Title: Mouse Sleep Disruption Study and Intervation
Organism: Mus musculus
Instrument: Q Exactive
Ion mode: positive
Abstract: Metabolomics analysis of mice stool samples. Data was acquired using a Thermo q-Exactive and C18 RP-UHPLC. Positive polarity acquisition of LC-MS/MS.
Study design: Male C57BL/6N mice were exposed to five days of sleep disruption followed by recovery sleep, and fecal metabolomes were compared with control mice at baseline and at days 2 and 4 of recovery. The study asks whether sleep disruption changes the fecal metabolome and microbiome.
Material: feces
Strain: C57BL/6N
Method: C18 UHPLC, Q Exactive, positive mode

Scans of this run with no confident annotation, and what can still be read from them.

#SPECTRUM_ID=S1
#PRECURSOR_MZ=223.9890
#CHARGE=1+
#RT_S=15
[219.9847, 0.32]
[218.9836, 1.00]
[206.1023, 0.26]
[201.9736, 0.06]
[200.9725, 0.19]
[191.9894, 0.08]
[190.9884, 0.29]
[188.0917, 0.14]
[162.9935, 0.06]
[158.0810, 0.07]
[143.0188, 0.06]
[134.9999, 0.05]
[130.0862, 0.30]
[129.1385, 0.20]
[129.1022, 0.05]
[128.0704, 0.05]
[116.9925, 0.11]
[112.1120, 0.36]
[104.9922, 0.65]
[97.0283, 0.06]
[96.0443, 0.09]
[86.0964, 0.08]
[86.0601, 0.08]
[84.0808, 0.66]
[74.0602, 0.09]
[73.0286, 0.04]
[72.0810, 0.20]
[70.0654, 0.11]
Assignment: No annotation.

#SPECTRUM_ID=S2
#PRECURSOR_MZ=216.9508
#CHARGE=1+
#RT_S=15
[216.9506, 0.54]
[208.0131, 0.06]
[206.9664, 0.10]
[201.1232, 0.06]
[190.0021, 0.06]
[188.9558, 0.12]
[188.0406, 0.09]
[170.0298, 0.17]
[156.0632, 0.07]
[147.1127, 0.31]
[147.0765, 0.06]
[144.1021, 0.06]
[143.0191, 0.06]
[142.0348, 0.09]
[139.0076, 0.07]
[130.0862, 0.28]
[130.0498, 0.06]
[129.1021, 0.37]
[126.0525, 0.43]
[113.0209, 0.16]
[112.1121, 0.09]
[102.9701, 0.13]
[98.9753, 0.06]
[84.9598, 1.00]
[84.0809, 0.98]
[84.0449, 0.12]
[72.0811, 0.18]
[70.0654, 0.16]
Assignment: Mass differences fit CO to 188.9558.

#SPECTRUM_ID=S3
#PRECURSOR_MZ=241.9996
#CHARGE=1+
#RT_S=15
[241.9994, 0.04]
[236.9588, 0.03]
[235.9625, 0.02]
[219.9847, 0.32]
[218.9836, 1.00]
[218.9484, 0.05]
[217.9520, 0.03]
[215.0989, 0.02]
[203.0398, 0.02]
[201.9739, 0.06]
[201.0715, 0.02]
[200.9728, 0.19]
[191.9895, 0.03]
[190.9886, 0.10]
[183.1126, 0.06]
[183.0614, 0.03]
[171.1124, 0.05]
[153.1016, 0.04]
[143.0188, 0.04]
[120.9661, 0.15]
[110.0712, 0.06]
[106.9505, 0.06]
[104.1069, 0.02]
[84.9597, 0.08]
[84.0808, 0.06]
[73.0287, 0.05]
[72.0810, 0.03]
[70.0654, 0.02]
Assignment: Likely inorganic or metal-containing ion. Confidence 0.80.

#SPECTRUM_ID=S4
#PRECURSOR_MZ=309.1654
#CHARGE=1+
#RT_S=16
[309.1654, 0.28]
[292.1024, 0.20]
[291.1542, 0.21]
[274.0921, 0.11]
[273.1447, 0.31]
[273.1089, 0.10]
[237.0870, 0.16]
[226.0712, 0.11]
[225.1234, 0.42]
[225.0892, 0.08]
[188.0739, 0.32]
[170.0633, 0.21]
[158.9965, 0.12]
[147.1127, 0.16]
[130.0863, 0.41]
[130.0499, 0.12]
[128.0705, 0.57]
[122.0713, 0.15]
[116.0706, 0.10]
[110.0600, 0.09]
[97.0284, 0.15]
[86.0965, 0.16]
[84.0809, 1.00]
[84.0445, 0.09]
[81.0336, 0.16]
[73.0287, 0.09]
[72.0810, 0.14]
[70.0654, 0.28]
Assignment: [M+H]+ of C12H24N2O7, probably fructosyl-lysine, NC(CCCCNCC(=O)C(O)C(O)C(O)CO)C(=O)O. Class: Carboxylic acids and derivatives. Confidence 0.74.
Chance of each structure for C12H24N2O7 [M+H]+: fructosyl-lysine, NC(CCCCNCC(=O)C(O)C(O)C(O)CO)C(=O)O 74%; not listed 26%
Annotated peaks: m/z 70.0654 C4H8N+; m/z 72.0810 C4H10N+; m/z 73.0287 C3H5O2+; m/z 81.0336 C5H5O+; m/z 84.0445 C4H6NO+; m/z 84.0809 C5H10N+; m/z 86.0965 C5H12N+; m/z 97.0284 C5H5O2+; m/z 110.0600 C6H8NO+ loss of C6H17NO6; m/z 116.0706 C5H10NO2+ (piece *CCCC(N)C(=O)O); m/z 122.0713 C8H10O+•; m/z 128.0705 C6H10NO2+ loss of C6H15NO5; m/z 130.0499 C5H8NO3+ loss of C7H17NO4; m/z 130.0863 C6H12NO2+ (piece *CCCCC(N)C(=O)O); m/z 147.1127 C6H15N2O2+ (piece *NCCCCC(N)C(=O)O); m/z 225.1234 C11H17N2O3+ loss of CH8O4; m/z 273.1447 C12H21N2O5+ loss of 2 H2O; m/z 291.1542 C12H23N2O6+ loss of H2O; m/z 309.1654 C12H25N2O7+ (precursor)

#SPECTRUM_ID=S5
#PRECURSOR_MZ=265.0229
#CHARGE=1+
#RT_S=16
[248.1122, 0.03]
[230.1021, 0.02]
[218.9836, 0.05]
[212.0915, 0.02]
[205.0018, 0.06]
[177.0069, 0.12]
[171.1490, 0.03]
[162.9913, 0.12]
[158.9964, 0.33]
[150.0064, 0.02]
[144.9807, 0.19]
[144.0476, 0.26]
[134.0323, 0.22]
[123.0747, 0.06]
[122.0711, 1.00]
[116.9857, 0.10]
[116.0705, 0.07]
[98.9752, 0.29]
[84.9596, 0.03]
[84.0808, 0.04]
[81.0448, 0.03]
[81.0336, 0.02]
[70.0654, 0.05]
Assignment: By mass alone: 116.0705 C5H10NO2+, 70.0654 C4H8N+. Tentative formulas, best first: C6H9N4O6S+ 0.13.

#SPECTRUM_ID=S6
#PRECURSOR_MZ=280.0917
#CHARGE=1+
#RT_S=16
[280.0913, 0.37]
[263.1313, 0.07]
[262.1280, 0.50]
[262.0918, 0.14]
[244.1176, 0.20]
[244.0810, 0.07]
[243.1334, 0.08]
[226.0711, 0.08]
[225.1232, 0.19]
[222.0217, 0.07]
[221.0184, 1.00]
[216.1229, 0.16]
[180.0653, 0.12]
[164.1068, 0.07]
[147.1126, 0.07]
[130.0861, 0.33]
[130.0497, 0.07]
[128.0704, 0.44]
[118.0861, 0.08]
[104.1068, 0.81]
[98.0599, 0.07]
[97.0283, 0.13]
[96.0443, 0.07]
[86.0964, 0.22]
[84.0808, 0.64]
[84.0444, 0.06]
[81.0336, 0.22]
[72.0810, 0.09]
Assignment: Tentatively Glycero-3-phosphocholine, C[N+](C)(C)CCOP(=O)([O-])OCC(O)CO or a related isomer (C8H20NO6P, [M+Na]+). Confidence 0.67.
Chance of each structure for C8H20NO6P [M+Na]+: Glycero-3-phosphocholine, C[N+](C)(C)CCOP(=O)([O-])OCC(O)CO 16%; not listed 84%
Annotated peaks: m/z 72.0810 C4H10N+; m/z 81.0336 C5H5O+ loss of C3H15NNaO5P; m/z 84.0444 C4H6NO+ loss of C4H14NaO5P; m/z 84.0808 C5H10N+ loss of C3H10NaO6P; m/z 86.0964 C5H12N+ loss of C3H8NaO6P; m/z 96.0443 C5H6NO+ loss of C3H14NaO5P; m/z 97.0283 C5H5O2+ loss of C3H15NNaO4P; m/z 98.0599 C5H8NO+ loss of C3H12NaO5P; m/z 104.1068 C5H14NO+ loss of C3H6NaO5P; m/z 118.0861 C5H12NO2+ loss of C3H8NaO4P; m/z 128.0704 C6H10NO2+ loss of C2H10NaO4P; m/z 130.0497 C5H8NO3+ loss of C3H12NaO3P; m/z 130.0861 C6H12NO2+ loss of C2H8NaO4P; m/z 221.0184 C5H11NaO6P+ loss of C3H9N; m/z 280.0913 C8H20NNaO6P+ (precursor)

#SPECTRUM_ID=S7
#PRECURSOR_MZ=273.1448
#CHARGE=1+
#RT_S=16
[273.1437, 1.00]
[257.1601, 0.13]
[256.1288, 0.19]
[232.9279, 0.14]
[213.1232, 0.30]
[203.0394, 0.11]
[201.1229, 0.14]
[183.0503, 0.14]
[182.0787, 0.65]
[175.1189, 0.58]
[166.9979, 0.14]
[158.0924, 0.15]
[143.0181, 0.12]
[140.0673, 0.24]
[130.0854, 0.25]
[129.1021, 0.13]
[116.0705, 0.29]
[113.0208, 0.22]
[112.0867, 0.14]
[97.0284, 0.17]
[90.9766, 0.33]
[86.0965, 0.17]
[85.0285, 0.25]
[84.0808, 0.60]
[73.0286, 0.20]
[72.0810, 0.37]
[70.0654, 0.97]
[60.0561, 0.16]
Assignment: Ion formula probably C12H21N2O5+. Another ion of the same compound would help confirm this. Confidence 0.60.
Annotated peaks: m/z 70.0654 C4H8N+; m/z 72.0810 C4H10N+; m/z 73.0286 C3H5O2+; m/z 84.0808 C5H10N+ loss of C7H11NO5; m/z 85.0285 C4H5O2+ loss of C8H16N2O3; m/z 86.0965 C5H12N+ loss of C7H9NO5; m/z 97.0284 C5H5O2+ loss of C7H16N2O3; m/z 116.0705 C5H10NO2+ loss of C7H11NO3; m/z 129.1021 C6H13N2O+ loss of C6H8O4; m/z 130.0854 C6H12NO2+ loss of C6H9NO3; m/z 201.1229 C9H17N2O3+ loss of C3H4O2; m/z 213.1232 C10H17N2O3+ loss of C2H4O2; m/z 273.1437 C12H21N2O5+ (precursor)

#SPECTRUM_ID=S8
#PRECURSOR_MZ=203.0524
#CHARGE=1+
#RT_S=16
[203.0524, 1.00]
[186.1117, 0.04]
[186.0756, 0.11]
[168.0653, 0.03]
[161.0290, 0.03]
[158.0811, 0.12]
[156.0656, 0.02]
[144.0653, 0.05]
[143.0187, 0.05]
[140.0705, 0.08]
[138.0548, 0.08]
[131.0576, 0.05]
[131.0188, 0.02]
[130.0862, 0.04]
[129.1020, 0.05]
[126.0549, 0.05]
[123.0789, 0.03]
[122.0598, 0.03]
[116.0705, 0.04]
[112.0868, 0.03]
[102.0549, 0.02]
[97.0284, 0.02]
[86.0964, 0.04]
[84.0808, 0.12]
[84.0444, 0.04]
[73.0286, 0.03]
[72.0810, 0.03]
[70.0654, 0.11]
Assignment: By mass alone: 84.0444 C4H6NO+, 73.0286 C3H5O2+.

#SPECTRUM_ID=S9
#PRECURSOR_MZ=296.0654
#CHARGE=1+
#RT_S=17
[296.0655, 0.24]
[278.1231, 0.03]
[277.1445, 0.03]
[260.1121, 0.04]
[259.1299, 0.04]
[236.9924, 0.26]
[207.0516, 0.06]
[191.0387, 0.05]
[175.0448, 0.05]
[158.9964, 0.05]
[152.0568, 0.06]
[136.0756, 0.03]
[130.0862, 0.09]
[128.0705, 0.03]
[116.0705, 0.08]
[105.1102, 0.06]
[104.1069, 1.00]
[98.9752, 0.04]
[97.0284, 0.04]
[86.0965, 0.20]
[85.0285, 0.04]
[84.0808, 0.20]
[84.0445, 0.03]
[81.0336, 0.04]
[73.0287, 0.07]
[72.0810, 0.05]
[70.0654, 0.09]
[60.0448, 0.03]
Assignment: [M+K]+ of C8H20NO6P, probably Glycero-3-phosphocholine, C[N+](C)(C)CCOP(=O)([O-])OCC(O)CO. Class: Glycerophospholipids. Confidence 0.87.
Chance of each structure for C8H20NO6P [M+K]+: Glycero-3-phosphocholine, C[N+](C)(C)CCOP(=O)([O-])OCC(O)CO 87%; not listed 13%
Annotated peaks: m/z 70.0654 C4H8N+; m/z 72.0810 C4H10N+; m/z 73.0287 C3H5O2+; m/z 84.0808 C5H10N+; m/z 85.0285 C4H5O2+; m/z 86.0965 C5H12N+; m/z 97.0284 C5H5O2+ loss of C3H15KNO4P; m/z 104.1069 C5H14NO+ choline; m/z 116.0705 C5H10NO2+ loss of C3H10KO4P; m/z 130.0862 C6H12NO2+ loss of C2H8KO4P; m/z 236.9924 C5H11KO6P+ (piece *CCOP(=O)([O-])OCC(O)CO); m/z 296.0655 C8H20KNO6P+ (precursor)

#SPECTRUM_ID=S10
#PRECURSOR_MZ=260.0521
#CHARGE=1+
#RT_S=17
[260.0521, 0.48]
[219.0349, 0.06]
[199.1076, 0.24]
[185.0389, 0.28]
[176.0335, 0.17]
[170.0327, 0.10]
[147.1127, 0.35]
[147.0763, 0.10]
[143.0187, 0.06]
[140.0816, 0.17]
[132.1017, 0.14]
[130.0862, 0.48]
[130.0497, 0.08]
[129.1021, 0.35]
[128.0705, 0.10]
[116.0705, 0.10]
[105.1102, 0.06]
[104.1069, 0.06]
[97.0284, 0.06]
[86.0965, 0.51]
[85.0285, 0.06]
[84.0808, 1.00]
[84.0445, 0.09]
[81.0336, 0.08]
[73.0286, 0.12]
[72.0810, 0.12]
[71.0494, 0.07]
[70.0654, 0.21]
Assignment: Ion formula probably C8H15KNO6+. Another ion of the same compound would help confirm this. Confidence 0.70.
Annotated peaks: m/z 70.0654 C4H8N+ loss of C4H7KO6; m/z 71.0494 C4H7O+ loss of C4H8KNO5; m/z 72.0810 C4H10N+ loss of C4H5KO6; m/z 73.0286 C3H5O2+ loss of C5H10KNO4; m/z 81.0336 C5H5O+ loss of C3H10KNO5; m/z 84.0445 C4H6NO+ loss of C4H9KO5; m/z 84.0808 C5H10N+ loss of C3H5KO6; m/z 85.0285 C4H5O2+ loss of C4H10KNO4; m/z 86.0965 C5H12N+ loss of C3H3KO6; m/z 97.0284 C5H5O2+ loss of C3H10KNO4; m/z 104.1069 C5H14NO+ loss of C3HKO5; m/z 116.0705 C5H10NO2+ loss of C3H5KO4; m/z 128.0705 C6H10NO2+ loss of C2H5KO4; m/z 130.0497 C5H8NO3+ loss of C3H7KO3; m/z 130.0862 C6H12NO2+ loss of C2H3KO4; m/z 132.1017 C6H14NO2+ loss of C2HKO4; m/z 260.0521 C8H15KNO6+ (precursor)

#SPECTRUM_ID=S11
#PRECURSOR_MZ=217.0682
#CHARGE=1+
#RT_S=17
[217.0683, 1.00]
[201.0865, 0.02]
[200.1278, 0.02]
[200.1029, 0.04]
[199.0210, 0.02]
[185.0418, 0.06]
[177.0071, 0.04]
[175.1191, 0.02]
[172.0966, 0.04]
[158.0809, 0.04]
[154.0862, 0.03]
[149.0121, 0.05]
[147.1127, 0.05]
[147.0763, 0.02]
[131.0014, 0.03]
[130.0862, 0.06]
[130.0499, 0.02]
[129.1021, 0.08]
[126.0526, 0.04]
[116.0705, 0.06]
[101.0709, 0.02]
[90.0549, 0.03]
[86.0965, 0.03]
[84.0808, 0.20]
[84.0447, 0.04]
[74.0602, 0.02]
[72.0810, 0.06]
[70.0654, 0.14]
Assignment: Mass differences fit CH4O to 185.0418. By mass alone: 101.0709 C4H9N2O+, 84.0447 C4H6NO+, 74.0602 C3H8NO+, 70.0654 C4H8N+.

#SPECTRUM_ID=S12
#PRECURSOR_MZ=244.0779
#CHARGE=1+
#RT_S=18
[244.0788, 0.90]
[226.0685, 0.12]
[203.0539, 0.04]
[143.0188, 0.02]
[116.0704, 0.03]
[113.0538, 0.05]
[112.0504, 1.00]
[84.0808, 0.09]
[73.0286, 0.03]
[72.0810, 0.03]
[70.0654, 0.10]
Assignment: Likely formula C8H15NO6 ([M+Na]+, ion C8H15NNaO6+). Class: Organooxygen compounds. Confidence 0.79.
Chance of each structure for C8H15NO6 [M+Na]+: N-Acetyl-D-Mannosamine, CC(=O)NC(C=O)C(O)C(O)C(O)CO 21%; N-acetylglucosamine, CC(=O)NC1C(O)OC(CO)C(O)C1O 11%; not listed 68%
Annotated peaks: m/z 70.0654 C4H8N+ loss of C4H7NaO6; m/z 84.0808 C5H10N+ loss of C3H5NaO6; m/z 226.0685 C8H13NNaO5+ loss of H2O; m/z 244.0788 C8H15NNaO6+ (precursor)

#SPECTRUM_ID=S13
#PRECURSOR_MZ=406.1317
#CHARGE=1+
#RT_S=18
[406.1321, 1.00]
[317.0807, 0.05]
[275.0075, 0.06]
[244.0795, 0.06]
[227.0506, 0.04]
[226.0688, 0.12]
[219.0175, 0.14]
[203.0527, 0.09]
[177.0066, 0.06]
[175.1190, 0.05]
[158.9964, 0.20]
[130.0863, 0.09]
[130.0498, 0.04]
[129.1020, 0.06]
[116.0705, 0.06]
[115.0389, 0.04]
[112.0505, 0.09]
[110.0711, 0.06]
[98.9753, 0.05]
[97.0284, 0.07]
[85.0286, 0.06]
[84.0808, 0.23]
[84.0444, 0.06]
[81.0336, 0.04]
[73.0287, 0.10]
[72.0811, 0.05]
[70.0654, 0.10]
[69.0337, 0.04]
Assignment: Tentatively Gal.beta.1-4GlcNAc, CC(=O)NC1C(O)OC(CO)C(OC2OC(CO)C(O)C(O)C2O)C1O or a related isomer (C14H25NO11, [M+Na]+). This scan alone may not settle the call. Confidence 0.69.
Annotated peaks: m/z 69.0337 C4H5O+; m/z 70.0654 C4H8N+; m/z 72.0811 C4H10N+; m/z 73.0287 C3H5O2+; m/z 81.0336 C5H5O+; m/z 84.0444 C4H6NO+; m/z 84.0808 C5H10N+; m/z 85.0286 C4H5O2+; m/z 97.0284 C5H5O2+; m/z 115.0389 C5H7O3+; m/z 116.0705 C5H10NO2+; m/z 130.0498 C5H8NO3+; m/z 130.0863 C6H12NO2+; m/z 203.0527 C6H12NaO6+; m/z 226.0688 C8H13NNaO5+ loss of C6H12O6; m/z 244.0795 C8H15NNaO6+ loss of C6H10O5; m/z 406.1321 C14H25NNaO11+ (precursor)

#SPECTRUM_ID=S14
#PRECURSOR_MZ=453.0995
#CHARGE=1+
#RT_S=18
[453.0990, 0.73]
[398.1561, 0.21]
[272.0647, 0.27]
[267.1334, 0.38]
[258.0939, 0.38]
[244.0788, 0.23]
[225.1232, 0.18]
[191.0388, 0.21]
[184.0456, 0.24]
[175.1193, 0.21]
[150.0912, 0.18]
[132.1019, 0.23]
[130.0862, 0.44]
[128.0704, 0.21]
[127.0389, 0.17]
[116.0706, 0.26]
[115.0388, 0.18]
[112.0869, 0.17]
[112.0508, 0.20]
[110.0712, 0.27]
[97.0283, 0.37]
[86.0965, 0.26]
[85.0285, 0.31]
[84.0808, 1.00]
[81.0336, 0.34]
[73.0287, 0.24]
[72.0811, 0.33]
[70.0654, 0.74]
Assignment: By mass alone: 116.0706 C5H10NO2+, 115.0388 C5H7O3+, 86.0965 C5H12N+, 85.0285 C4H5O2+, 84.0808 C5H10N+, 73.0287 C3H5O2+, 72.0811 C4H10N+, 70.0654 C4H8N+.

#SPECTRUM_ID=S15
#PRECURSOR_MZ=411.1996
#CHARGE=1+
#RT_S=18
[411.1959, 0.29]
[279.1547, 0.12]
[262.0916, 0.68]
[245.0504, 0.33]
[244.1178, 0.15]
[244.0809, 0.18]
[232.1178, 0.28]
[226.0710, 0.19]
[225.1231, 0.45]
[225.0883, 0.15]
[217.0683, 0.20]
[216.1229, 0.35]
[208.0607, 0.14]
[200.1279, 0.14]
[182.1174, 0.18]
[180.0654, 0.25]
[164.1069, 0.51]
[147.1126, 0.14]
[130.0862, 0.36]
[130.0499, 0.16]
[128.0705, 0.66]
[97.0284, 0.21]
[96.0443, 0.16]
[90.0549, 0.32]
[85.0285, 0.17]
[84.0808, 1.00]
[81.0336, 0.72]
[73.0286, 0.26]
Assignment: Ion formula probably C16H31N2O10+. Confidence 0.50.
Annotated peaks: m/z 73.0286 C3H5O2+; m/z 81.0336 C5H5O+; m/z 84.0808 C5H10N+; m/z 85.0285 C4H5O2+; m/z 90.0549 C3H8NO2+; m/z 96.0443 C5H6NO+; m/z 97.0284 C5H5O2+; m/z 128.0705 C6H10NO2+; m/z 130.0499 C5H8NO3+; m/z 130.0862 C6H12NO2+; m/z 147.1126 C6H15N2O2+; m/z 164.1069 C10H14NO+; m/z 180.0654 C9H10NO3+; m/z 182.1174 C10H16NO2+; m/z 200.1279 C10H18NO3+; m/z 208.0607 C10H10NO4+; m/z 216.1229 C10H18NO4+ loss of C6H13NO6; m/z 225.0883 C10H13N2O4+ loss of C6H18O6; m/z 225.1231 C11H17N2O3+ loss of C5H14O7; m/z 226.0710 C10H12NO5+ loss of C6H19NO5; m/z 232.1178 C10H18NO5+ loss of C6H13NO5; m/z 244.1178 C11H18NO5+ loss of C5H13NO5; m/z 245.0504 C6H13O10+ loss of C10H18N2; m/z 262.0916 C10H16NO7+ loss of C6H15NO3; m/z 279.1547 C11H23N2O6+ loss of C5H8O4; m/z 411.1959 C16H31N2O10+ (precursor)

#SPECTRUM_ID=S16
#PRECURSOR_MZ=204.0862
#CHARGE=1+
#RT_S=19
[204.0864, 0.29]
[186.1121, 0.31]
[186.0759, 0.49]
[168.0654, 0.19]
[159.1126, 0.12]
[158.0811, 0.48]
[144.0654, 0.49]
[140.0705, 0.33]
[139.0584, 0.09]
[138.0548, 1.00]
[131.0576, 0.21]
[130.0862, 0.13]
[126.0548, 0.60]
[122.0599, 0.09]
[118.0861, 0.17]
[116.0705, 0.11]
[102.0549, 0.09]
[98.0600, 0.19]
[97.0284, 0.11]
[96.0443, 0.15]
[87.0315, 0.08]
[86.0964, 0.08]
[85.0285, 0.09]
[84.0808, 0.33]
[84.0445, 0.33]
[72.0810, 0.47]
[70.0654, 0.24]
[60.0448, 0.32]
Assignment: Likely N-acetylglucosamine, CC(=O)NC1C(O)OC(CO)C(O)C1O or a close isomer (C8H15NO6, [M+H-H2O]+). Class: Organooxygen compounds. Confidence 0.73.
Chance of each structure for C8H15NO6 [M+H-H2O]+: N-acetylglucosamine, CC(=O)NC1C(O)OC(CO)C(O)C1O 43%; N-Acetyl-D-Mannosamine, CC(=O)NC(C=O)C(O)C(O)C(O)CO 5%; CC(=O)NC1C(O)C(O)OC(CO)C1O 4%; not listed 48%
Annotated peaks: m/z 60.0448 C2H6NO+ loss of C6H8O4; m/z 70.0654 C4H8N+ loss of C4H6O5; m/z 72.0810 C4H10N+ loss of C4H4O5; m/z 84.0445 C4H6NO+ loss of C4H8O4; m/z 84.0808 C5H10N+ loss of C3H4O5; m/z 85.0285 C4H5O2+ loss of C4H9NO3; m/z 86.0964 C5H12N+ loss of C3H2O5; m/z 96.0443 C5H6NO+ loss of C3H8O4; m/z 97.0284 C5H5O2+ loss of C3H9NO3; m/z 98.0600 C5H8NO+ loss of C3H6O4; m/z 102.0549 C4H8NO2+ loss of C4H6O3; m/z 116.0705 C5H10NO2+ loss of C3H4O3; m/z 118.0861 C5H12NO2+ loss of C3H2O3; m/z 122.0599 C7H8NO+ loss of CH6O4; m/z 126.0548 C6H8NO2+ loss of C2H6O3; m/z 130.0862 C6H12NO2+ loss of C2H2O3; m/z 138.0548 C7H8NO2+ loss of CH6O3; m/z 140.0705 C7H10NO2+ loss of CH2O2 + H2O; m/z 144.0654 C6H10NO3+ loss of C2H4O2; m/z 158.0811 C7H12NO3+ loss of CH2O2; m/z 168.0654 C8H10NO3+ loss of 2 H2O; m/z 186.0759 C8H12NO4+ loss of H2O; m/z 204.0864 C8H14NO5+ (precursor)

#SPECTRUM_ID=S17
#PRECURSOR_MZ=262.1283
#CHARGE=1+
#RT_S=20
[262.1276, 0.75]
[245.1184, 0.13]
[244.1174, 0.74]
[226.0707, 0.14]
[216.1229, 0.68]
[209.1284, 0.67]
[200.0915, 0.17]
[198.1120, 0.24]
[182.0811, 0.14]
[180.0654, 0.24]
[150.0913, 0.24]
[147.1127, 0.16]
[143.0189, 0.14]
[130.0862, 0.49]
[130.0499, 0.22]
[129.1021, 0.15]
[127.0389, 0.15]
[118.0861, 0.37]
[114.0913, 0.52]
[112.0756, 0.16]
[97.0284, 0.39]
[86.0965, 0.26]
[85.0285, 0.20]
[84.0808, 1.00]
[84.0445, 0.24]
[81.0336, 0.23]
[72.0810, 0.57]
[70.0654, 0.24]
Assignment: Composition C11H20NO6+; not identified further. Class: Carboxylic acids and derivatives. This scan alone may not settle the call. Confidence 0.97.
Annotated peaks: m/z 70.0654 C4H8N+ loss of C7H12O6; m/z 72.0810 C4H10N+ loss of C7H10O6; m/z 81.0336 C5H5O+ loss of C6H15NO5; m/z 84.0445 C4H6NO+ loss of C7H14O5; m/z 84.0808 C5H10N+ loss of C6H10O6; m/z 85.0285 C4H5O2+ loss of C7H15NO4; m/z 86.0965 C5H12N+ loss of C6H8O6; m/z 97.0284 C5H5O2+ loss of C6H15NO4; m/z 112.0756 C6H10NO+ loss of C5H10O5; m/z 114.0913 C6H12NO+ loss of C5H8O5; m/z 118.0861 C5H12NO2+ loss of C6H8O4; m/z 127.0389 C6H7O3+ loss of C5H13NO3; m/z 130.0499 C5H8NO3+ loss of C6H12O3; m/z 130.0862 C6H12NO2+ loss of C5H8O4; m/z 150.0913 C9H12NO+ loss of C2H8O5; m/z 180.0654 C9H10NO3+ loss of C2H10O3; m/z 182.0811 C9H12NO3+ loss of C2H8O3; m/z 198.1120 C10H16NO3+ loss of CH2O2 + H2O; m/z 200.0915 C9H14NO4+ loss of C2H6O2; m/z 216.1229 C10H18NO4+ loss of CH2O2; m/z 244.1174 C11H18NO5+ loss of H2O; m/z 262.1276 C11H20NO6+ (precursor)

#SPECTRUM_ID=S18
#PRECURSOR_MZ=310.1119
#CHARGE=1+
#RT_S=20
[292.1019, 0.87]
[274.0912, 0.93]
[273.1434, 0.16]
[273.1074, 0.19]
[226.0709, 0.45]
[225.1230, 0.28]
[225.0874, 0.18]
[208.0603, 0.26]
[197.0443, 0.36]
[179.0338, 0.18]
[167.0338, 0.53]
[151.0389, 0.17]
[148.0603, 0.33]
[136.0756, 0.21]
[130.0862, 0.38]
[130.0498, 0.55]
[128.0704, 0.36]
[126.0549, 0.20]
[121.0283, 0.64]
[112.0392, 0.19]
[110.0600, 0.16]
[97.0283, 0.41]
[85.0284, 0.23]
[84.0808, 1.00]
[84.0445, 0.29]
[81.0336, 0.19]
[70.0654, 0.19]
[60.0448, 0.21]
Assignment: Tentatively N-acetylneuraminate, CC(=O)NC1C(O)CC(O)(C(=O)O)OC1C(O)C(O)CO or a related isomer (C11H19NO9, [M+H]+). Confidence 0.67.
Chance of each structure for C11H19NO9 [M+H]+: N-acetylneuraminate, CC(=O)NC1C(O)CC(O)(C(=O)O)OC1C(O)C(O)CO 17%; Aceneuramic acid, CC(=O)NC(C(O)CC(=O)C(=O)O)C(O)C(O)C(O)CO 16%; CC(=O)NC1C(C(=O)O)OC(C(O)C(O)CO)C(O)C1O 6%; CC(=O)NC(C(O)C(O)CO)C1OC(O)(C(=O)O)CC1O 4%; CC(=O)NC1C(O)CC2(OC1C(O)C(O)CO)OC2(O)O 4%; not listed 53%
Annotated peaks: m/z 60.0448 C2H6NO+; m/z 70.0654 C4H8N+; m/z 81.0336 C5H5O+; m/z 84.0445 C4H6NO+; m/z 84.0808 C5H10N+; m/z 85.0284 C4H5O2+; m/z 97.0283 C5H5O2+; m/z 110.0600 C6H8NO+; m/z 112.0392 C5H6NO2+ loss of C6H14O7; m/z 121.0283 C7H5O2+ loss of C4H15NO7; m/z 126.0549 C6H8NO2+ loss of C5H12O7; m/z 128.0704 C6H10NO2+ loss of C5H10O7; m/z 130.0498 C5H8NO3+ loss of C6H12O6; m/z 130.0862 C6H12NO2+ loss of C5H8O7; m/z 136.0756 C8H10NO+ loss of C3H10O8; m/z 148.0603 C5H10NO4+ loss of C6H10O5; m/z 151.0389 C8H7O3+ loss of C3H13NO6; m/z 167.0338 C8H7O4+ loss of C3H13NO5; m/z 179.0338 C9H7O4+ loss of C2H13NO5; m/z 197.0443 C9H9O5+ loss of C2H11NO4; m/z 208.0603 C10H10NO4+ loss of CH10O5; m/z 226.0709 C10H12NO5+ loss of CH8O4; m/z 274.0912 C11H16NO7+ loss of 2 H2O; m/z 292.1019 C11H18NO8+ loss of H2O

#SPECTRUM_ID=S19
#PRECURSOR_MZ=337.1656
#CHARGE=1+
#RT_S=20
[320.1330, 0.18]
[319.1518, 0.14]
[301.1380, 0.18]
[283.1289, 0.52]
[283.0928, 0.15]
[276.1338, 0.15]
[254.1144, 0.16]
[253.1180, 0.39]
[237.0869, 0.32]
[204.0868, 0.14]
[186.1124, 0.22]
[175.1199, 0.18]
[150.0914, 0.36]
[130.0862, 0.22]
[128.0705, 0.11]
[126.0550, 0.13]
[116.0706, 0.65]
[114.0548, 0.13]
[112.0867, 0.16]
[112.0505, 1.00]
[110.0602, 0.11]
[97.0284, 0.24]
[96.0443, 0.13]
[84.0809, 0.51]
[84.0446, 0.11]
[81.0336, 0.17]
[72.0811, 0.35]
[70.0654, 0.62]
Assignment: By mass alone: 116.0706 C5H10NO2+, 114.0548 C5H8NO2+, 84.0809 C5H10N+, 84.0446 C4H6NO+, 72.0811 C4H10N+, 70.0654 C4H8N+.
